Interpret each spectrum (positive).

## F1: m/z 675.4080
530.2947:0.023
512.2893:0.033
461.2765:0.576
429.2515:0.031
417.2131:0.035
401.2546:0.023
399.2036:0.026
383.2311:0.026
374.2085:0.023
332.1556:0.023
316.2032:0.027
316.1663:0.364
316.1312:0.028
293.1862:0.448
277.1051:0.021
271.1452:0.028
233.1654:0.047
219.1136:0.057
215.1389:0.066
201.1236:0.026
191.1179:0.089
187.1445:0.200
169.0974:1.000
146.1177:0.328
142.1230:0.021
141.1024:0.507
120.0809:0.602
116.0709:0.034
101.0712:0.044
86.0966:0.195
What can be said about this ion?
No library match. Ranked ion formulas (unconfirmed): C34H55N6O8+ 0.18. By mass alone: 169.0974 C8H13N2O2+, 146.1177 C7H16NO2+, 141.1024 C7H13N2O+, 120.0809 C8H10N+, 86.0966 C5H12N+. Often a marker: 120.0809 (phenylalanine immonium), 86.0966 (leucine or isoleucine immonium); isomers are possible. RT = 6.4 min

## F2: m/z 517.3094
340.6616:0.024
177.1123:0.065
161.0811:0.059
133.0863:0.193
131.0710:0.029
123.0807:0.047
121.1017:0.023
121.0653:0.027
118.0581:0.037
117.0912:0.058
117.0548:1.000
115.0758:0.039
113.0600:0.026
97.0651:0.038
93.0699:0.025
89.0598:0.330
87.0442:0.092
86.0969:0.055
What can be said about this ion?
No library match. Formula: undetermined. By mass alone: 161.0811 C7H13O4+, 117.0912 C6H13O2+, 117.0548 C5H9O3+, 89.0598 C4H9O2+, 87.0442 C4H7O2+, 86.0969 C5H12N+. Often a marker: 89.0598 (polyethylene glycol unit); isomers are possible. RT = 6.5 min

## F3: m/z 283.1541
283.1506:0.083
251.0915:0.102
247.1333:0.043 "C15H19O3+ (loss of 2 H2O)"
223.1331:0.549 "C13H19O3+ (loss of C2H4O2)"
223.1002:0.063
219.1383:0.040 "C14H19O2+ (loss of CH2O2 + H2O)"
219.0658:0.108
205.1224:0.096 "C13H17O2+ (loss of C2H6O3)"
191.0704:0.136
187.1119:0.041 "C13H15O+ (loss of C2H8O4)"
181.1225:0.195 "C11H17O2+"
177.1279:0.041 "C12H17O+"
177.0548:0.145
167.0708:0.041 "C9H11O3+"
165.0914:0.060 "C10H13O2+"
163.1114:0.043 "C11H15O+"
159.1171:0.042 "C12H15+"
151.0755:0.047 "C9H11O2+"
149.0960:0.039
149.0599:0.072 "C9H9O2+"
145.1013:0.045 "C11H13+"
139.0755:0.218 "C8H11O2+"
137.0963:0.046 "C9H13O+"
135.0807:0.037
125.0962:1.000 "C8H13O+"
123.0805:0.093
121.1012:0.065
111.0805:0.037
109.0649:0.056 "C7H9O+"
107.0856:0.428 "C8H11+"
101.0598:0.060 "C5H9O2+"
97.0649:0.052 "C6H9O+"
95.0856:0.037
85.0286:0.049 "C4H5O2+"
83.0858:0.107 "C6H11+"
83.0494:0.047 "C5H7O+"
Which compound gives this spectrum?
Ion C15H23O5+, likely [M+H]+ of C15H22O5; structure open. RT = 6.6 min

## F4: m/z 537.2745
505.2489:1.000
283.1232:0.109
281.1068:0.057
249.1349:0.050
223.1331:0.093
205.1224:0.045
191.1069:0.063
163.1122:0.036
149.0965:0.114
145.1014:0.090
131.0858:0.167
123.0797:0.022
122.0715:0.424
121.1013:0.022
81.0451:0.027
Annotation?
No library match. Ranked ion formulas (unconfirmed): C26H41N4O6S+ 0.33. Neutral losses: CH4O to 505.2489. By mass alone: 149.0965 C10H13O+, 145.1014 C11H13+, 131.0858 C10H11+, 122.0715 C6H8N3+. RT = 6.4 min

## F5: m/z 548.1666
512.1465:0.154 "C28H22N3O7+ (loss of 2 H2O)"
498.1303:0.602 "C27H20N3O7+ (loss of CH6O2)"
480.1203:1.000 "C27H18N3O6+ (loss of CH8O3)"
472.1529:0.208
470.1350:0.163 "C26H20N3O6+ (loss of C2H6O3)"
454.1404:0.448 "C26H20N3O5+ (loss of C2H6O4)"
452.1250:0.173 "C26H18N3O5+ (loss of C2H8O4)"
442.1406:0.135 "C25H20N3O5+"
436.1306:0.130 "C26H18N3O4+"
430.1382:0.108 "C21H22N2O8+•"
424.1295:0.116 "C25H18N3O4+"
408.1351:0.087 "C25H18N3O3+"
369.1093:0.195 "C19H17N2O6+"
365.1161:0.089
351.0979:0.634 "C19H15N2O5+"
337.0817:0.221 "C18H13N2O5+"
333.0865:0.369 "C19H13N2O4+"
321.0869:0.157 "C18H13N2O4+"
319.0723:0.176 "C18H11N2O4+"
307.1064:0.098
305.0929:0.147 "C18H13N2O3+"
294.0989:0.150
293.0910:0.089
291.0757:0.106
285.0869:0.114 "C15H13N2O4+"
277.0994:0.090
265.0980:0.151 "C16H13N2O2+"
252.0903:0.142 "C15H12N2O2+•"
214.0499:0.189 "C12H8NO3+"
204.0658:0.930 "C11H10NO3+"
178.0502:0.140 "C9H8NO3+"
172.0396:0.139 "C10H6NO2+"
162.0547:0.124 "C9H8NO2+"
160.0397:0.608 "C9H6NO2+"
120.0810:0.153 "C8H10N+"
86.0966:0.201 "C5H12N+"
Best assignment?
Ion formula probably C28H26N3O9+. RT = 6.4 min

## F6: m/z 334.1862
299.1498:0.145 "C15H23O6+ (loss of H2O + NH3)"
285.1332:0.136 "C14H21O6+ (loss of CH7NO)"
285.0967:0.131
267.1229:0.385 "C14H19O5+ (loss of CH9NO2)"
257.1377:0.138 "C13H21O5+ (loss of C2H7NO2)"
257.1020:0.161 "C12H17O6+ (loss of C3H11NO)"
253.1070:0.254 "C13H17O5+ (loss of C2H11NO2)"
253.0715:0.134
239.1284:0.316 "C13H19O4+ (loss of C2H9NO3)"
235.0967:0.613 "C13H15O4+ (loss of C2H13NO3)"
225.1124:0.097 "C12H17O4+"
225.0764:0.144
221.1169:0.162 "C13H17O3+"
221.0817:0.196 "C12H13O4+"
217.0867:0.101 "C13H13O3+"
207.1019:1.000 "C12H15O3+"
203.0709:0.311 "C12H11O3+"
197.0811:0.216
193.0863:0.235
193.0497:0.126
189.0912:0.146 "C12H13O2+"
179.1069:0.107 "C11H15O2+"
179.0703:0.131 "C10H11O3+"
175.0757:0.389 "C11H11O2+"
169.0865:0.108 "C9H13O3+"
165.0918:0.110 "C10H13O2+"
165.0554:0.120 "C9H9O3+"
161.0963:0.089 "C11H13O+"
161.0600:0.222 "C10H9O2+"
147.0806:0.215 "C10H11O+"
137.0600:0.171 "C8H9O2+"
133.0652:0.148 "C9H9O+"
115.0755:0.103 "C6H11O2+"
113.0598:0.107 "C6H9O2+"
109.0650:0.089 "C7H9O+"
97.0649:0.096 "C6H9O+"
Identity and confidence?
Ion formula probably C15H28NO7+. This spectrum alone may not be enough to confirm it. RT = 6.3 min

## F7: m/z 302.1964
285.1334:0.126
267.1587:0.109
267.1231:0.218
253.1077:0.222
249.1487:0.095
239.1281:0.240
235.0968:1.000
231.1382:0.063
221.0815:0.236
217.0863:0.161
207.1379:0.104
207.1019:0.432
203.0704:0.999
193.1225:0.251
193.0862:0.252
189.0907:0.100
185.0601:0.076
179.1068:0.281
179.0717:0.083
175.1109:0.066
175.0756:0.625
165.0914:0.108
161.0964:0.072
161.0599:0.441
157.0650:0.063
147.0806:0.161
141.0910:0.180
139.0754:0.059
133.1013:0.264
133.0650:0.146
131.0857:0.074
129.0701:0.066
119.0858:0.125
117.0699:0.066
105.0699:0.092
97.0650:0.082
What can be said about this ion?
Ion C15H28NO5+, likely [M+NH4]+ of C15H24O5; structure open. Much of the strong signal is not assigned to this ion. RT = 6.5 min

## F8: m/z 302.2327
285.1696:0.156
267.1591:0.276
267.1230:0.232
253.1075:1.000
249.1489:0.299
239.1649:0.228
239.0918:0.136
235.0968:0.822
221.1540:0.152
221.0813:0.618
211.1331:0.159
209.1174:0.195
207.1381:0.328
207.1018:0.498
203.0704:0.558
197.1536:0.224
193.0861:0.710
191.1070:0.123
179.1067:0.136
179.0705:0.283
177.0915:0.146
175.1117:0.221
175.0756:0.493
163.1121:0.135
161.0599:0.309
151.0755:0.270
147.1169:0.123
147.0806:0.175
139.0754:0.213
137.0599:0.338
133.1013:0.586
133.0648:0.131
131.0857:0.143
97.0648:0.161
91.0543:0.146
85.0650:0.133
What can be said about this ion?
Ion formula probably C16H32NO4+. This scan alone may not settle the call. Much of the strong signal is not assigned to this ion. RT = 6.6 min

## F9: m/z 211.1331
211.1327:0.044 "C12H19O3+ (precursor)"
197.0810:0.635
193.1226:0.131 "C12H17O2+ (loss of H2O)"
179.0705:1.000
175.1121:0.106 "C12H15O+ (loss of 2 H2O)"
165.1277:0.066 "C11H17O+ (loss of CH2O2)"
161.0601:0.074
157.1020:0.023
153.0911:0.023
151.1120:0.759 "C10H15O+ (loss of C2H4O2)"
151.0756:0.512 "C9H11O2+ (loss of C3H8O)"
147.1170:0.233 "C11H15+ (loss of CH2O2 + H2O)"
137.0599:0.393 "C8H9O2+ (loss of C4H10O)"
135.0807:0.074 "C9H11O+ (loss of C3H8O2)"
133.1013:0.106
133.0650:0.048 "C9H9O+ (loss of C3H10O2)"
123.1169:0.122 "C9H15+ (loss of C3H4O3)"
123.0805:0.157
123.0442:0.330 "C7H7O2+ (loss of C5H12O)"
121.1013:0.059
119.0857:0.137 "C9H11+ (loss of C3H8O3)"
119.0493:0.055
115.0754:0.034
113.0598:0.558 "C6H9O2+ (loss of C6H10O)"
109.1014:0.074 "C8H13+"
109.0650:0.130 "C7H9O+"
107.0856:0.125 "C8H11+"
105.0701:0.076 "C8H9+"
97.0649:0.025
95.0857:0.037
95.0492:0.027
93.0701:0.027
91.0544:0.041 "C7H7+"
85.0650:0.034
81.0702:0.066 "C6H9+"
79.0545:0.028
Best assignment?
Ion C12H19O3+, likely [M+H]+ of C12H18O3; structure open. RT = 6.3 min.
Possible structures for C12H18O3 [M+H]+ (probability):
- Jasmonic acid, CCC=CCC1C(=O)CCC1CC(=O)O: 0.14
- other: 0.86

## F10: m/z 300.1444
283.1182:0.155 "C14H19O6+ (loss of NH3)"
251.0917:0.766 "C13H15O5+ (loss of CH7NO)"
237.0760:0.127 "C12H13O5+ (loss of C2H9NO)"
219.0656:0.213 "C12H11O4+ (loss of C2H11NO2)"
209.0811:0.059 "C11H13O4+ (loss of C3H9NO2)"
177.0548:1.000
149.0599:0.095 "C9H9O2+"
139.0756:0.020
113.0597:0.032
What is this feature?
Ion formula probably C14H22NO6+. RT = 6.5 min

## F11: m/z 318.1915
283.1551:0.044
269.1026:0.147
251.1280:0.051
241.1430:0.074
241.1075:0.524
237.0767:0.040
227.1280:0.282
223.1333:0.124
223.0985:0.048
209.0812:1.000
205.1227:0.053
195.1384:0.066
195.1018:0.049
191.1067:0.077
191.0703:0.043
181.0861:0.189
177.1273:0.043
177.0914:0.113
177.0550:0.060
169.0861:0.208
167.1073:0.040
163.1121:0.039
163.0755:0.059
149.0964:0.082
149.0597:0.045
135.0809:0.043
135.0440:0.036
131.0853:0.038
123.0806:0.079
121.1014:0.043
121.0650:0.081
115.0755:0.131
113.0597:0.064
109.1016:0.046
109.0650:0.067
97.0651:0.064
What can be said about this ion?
Ion C15H28NO6+, likely [M+NH4]+ of C15H24O6; structure open. Much of the strong signal is not assigned to this ion. RT = 6.4 min

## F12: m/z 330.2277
295.1906:0.665 "C17H27O4+ (loss of H2O + NH3)"
295.1546:0.582
281.1388:0.796
277.1801:0.586 "C17H25O3+ (loss of 2 H2O + NH3)"
263.1283:0.834
235.1329:0.827 "C14H19O3+ (loss of C3H13NO2)"
217.1225:0.495 "C14H17O2+"
209.1173:0.522
203.1070:0.485
189.0909:0.372
177.0909:0.374 "C11H13O2+"
175.1117:0.510 "C12H15O+"
169.0865:0.715 "C9H13O3+"
161.0963:0.367 "C11H13O+"
157.1014:0.396 "C12H13+"
153.0912:0.400 "C9H13O2+"
149.0965:0.625 "C10H13O+"
145.0864:0.564 "C7H13O3+"
143.0857:0.381 "C11H11+"
139.0753:0.451 "C8H11O2+"
135.0806:0.433 "C9H11O+"
133.1013:0.488
131.0856:0.418 "C10H11+"
123.0807:0.880
121.1013:0.721
119.0857:0.500 "C9H11+"
115.0757:0.597 "C6H11O2+"
113.0598:1.000 "C6H9O2+"
111.0442:0.738 "C6H7O2+"
109.1017:0.360 "C8H13+"
109.0650:0.487 "C7H9O+"
107.0857:0.514 "C8H11+"
97.0650:0.696 "C6H9O+"
95.0492:0.395 "C6H7O+"
85.0650:0.362 "C5H9O+"
81.0701:0.427 "C6H9+"
Annotation?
Ion formula probably C17H32NO5+. RT = 6.7 min

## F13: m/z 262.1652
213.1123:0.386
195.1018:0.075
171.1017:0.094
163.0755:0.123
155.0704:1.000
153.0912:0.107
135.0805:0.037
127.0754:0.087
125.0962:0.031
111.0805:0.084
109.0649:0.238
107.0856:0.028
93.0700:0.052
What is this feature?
Ion C12H24NO5+, likely [M+NH4]+ of C12H20O5; structure open. Much of the strong signal is not assigned to this ion. RT = 6.4 min

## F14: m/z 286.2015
286.2028:0.192 "C15H28NO4+ (precursor)"
269.1387:0.334
251.1651:0.213 "C15H23O3+ (loss of H2O + NH3)"
251.1285:0.257
237.1129:0.320
233.1543:0.236 "C15H21O2+ (loss of 2 H2O + NH3)"
233.1170:0.172
223.1334:0.505 "C13H19O3+ (loss of C2H9NO)"
223.0986:0.171
219.1019:0.274
209.1169:0.205 "C12H17O3+ (loss of C3H11NO)"
205.1225:0.205 "C13H17O2+ (loss of C2H11NO2)"
195.1021:0.452
191.1068:0.697 "C12H15O2+ (loss of C3H13NO2)"
177.0912:1.000
173.0962:0.203 "C12H13O+"
167.1069:0.215 "C10H15O2+"
163.1120:0.316
163.0754:0.149
159.0807:0.217
155.1070:0.289 "C9H15O2+"
153.0911:0.179 "C9H13O2+"
149.0963:0.648 "C10H13O+"
147.1169:0.152 "C11H15+"
145.1012:0.234 "C11H13+"
139.0759:0.184 "C8H11O2+"
131.0860:0.273 "C10H11+"
123.0802:0.208
121.1011:0.221
119.0854:0.210 "C9H11+"
117.0700:0.205 "C9H9+"
111.0442:0.246 "C6H7O2+"
109.0651:0.177 "C7H9O+"
107.0858:0.172 "C8H11+"
97.0651:0.248 "C6H9O+"
95.0856:0.144 "C7H11+"
Best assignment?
Ion C15H28NO4+, likely [M+NH4]+ of C15H24O4; structure open. RT = 6.3 min

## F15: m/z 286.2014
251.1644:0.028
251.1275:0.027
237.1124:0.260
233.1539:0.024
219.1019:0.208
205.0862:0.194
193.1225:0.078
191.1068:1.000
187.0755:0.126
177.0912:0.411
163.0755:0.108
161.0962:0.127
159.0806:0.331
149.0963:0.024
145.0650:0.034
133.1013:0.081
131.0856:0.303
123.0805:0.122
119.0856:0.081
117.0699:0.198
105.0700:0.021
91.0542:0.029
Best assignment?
Ion C15H28NO4+, likely [M+NH4]+ of C15H24O4; structure open. Much of the strong signal is not assigned to this ion. RT = 6.9 min

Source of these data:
Organism: Pseudo-nitzschia cuspidata
Instrument: Q Exactive
Treatment: jasmonic acid
Method: Q Exactive
Project: 220420 PcuspJA EnvMetabOrbi
Keywords: Ocean
